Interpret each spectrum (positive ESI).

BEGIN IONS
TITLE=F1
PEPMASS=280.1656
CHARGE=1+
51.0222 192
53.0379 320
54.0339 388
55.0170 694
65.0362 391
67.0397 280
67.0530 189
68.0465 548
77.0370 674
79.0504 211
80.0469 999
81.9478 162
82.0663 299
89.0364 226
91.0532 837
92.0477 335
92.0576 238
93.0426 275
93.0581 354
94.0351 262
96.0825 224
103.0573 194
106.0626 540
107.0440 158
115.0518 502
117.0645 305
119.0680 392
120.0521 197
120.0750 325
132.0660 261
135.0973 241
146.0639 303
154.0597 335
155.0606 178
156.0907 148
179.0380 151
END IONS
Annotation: By mass alone: 117.0645 C4H9N2O2+, 82.0663 C5H8N+, 55.0170 C3H3O+, 54.0339 C3H4N+. No formula scored well. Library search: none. Retention 40 s.

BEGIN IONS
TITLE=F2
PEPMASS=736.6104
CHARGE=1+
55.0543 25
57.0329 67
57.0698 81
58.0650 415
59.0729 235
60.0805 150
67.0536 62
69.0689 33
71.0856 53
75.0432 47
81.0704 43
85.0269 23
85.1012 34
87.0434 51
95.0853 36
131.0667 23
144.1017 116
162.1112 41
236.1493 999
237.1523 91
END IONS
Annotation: By mass alone: 87.0434 C4H7O2+, 71.0856 C5H11+, 60.0805 C3H10N+, 58.0650 C3H8N+, 57.0698 C4H9+, 57.0329 C3H5O+. Tentative formulas, best first: C44H82NO7+ 0.30. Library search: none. Retention 162 s.

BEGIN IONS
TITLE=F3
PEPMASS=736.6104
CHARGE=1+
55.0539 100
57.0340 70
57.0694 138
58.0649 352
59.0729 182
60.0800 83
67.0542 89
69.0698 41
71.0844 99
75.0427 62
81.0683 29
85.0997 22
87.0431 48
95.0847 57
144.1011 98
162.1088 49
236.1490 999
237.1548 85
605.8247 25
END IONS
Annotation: By mass alone: 75.0427 C3H7O2+, 71.0844 C5H11+, 67.0542 C5H7+, 60.0800 C3H10N+, 58.0649 C3H8N+, 57.0694 C4H9+, 57.0340 C3H5O+, 55.0539 C4H7+. Tentative formulas, best first: C44H82NO7+ 0.30. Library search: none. Retention 191 s.

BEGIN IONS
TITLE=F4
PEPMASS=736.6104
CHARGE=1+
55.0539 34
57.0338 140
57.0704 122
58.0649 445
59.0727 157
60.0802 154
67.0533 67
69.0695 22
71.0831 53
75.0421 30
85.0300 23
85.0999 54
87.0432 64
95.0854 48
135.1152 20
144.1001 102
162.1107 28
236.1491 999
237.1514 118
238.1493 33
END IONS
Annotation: By mass alone: 87.0432 C4H7O2+, 85.0999 C6H13+, 60.0802 C3H10N+, 58.0649 C3H8N+, 57.0704 C4H9+, 57.0338 C3H5O+. Tentative formulas, best first: C44H82NO7+ 0.21. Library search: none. Retention 104 s.

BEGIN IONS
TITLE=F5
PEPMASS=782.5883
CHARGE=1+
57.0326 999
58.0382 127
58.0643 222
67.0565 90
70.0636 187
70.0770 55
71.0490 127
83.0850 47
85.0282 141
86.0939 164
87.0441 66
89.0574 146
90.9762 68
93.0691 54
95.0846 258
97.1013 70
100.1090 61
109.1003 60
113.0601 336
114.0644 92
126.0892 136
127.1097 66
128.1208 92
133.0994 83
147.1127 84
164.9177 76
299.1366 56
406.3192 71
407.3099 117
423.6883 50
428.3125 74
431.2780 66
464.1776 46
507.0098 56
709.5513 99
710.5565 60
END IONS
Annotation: Tentative composition C41H85NO10P+. Estimated probability 0.58. Retention 96 s.
Peaks:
- m/z 57.0326 C3H5O+
- m/z 71.0490 C4H7O+
- m/z 83.0850 C6H11+
- m/z 85.0282 C4H5O2+
- m/z 87.0441 C4H7O2+
- m/z 93.0691 C7H9+
- m/z 95.0846 C7H11+
- m/z 97.1013 C7H13+
- m/z 109.1003 C8H13+
- m/z 113.0601 C6H9O2+
- m/z 127.1097 C8H15O+
- m/z 133.0994 C10H13+
- m/z 431.2780 C19H44O8P+

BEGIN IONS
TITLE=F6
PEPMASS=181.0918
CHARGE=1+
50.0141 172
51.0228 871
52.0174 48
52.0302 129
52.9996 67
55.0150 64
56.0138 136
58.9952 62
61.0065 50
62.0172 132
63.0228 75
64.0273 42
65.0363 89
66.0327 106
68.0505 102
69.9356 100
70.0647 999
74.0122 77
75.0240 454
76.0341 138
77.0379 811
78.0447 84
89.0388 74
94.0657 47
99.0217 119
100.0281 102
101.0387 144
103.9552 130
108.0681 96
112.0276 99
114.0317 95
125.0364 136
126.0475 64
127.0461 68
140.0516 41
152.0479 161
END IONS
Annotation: No formula scored well. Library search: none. Retention 61 s.

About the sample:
Organism: Antarctic bacteria
Mass spectrometer: Agilent QTOF
Study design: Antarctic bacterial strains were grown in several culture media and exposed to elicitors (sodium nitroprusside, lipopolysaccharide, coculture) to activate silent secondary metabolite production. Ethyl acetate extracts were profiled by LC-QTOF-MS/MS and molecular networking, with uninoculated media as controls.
Run details: medium: CGA; treatment: lipopolysaccharide (LPS)
Project: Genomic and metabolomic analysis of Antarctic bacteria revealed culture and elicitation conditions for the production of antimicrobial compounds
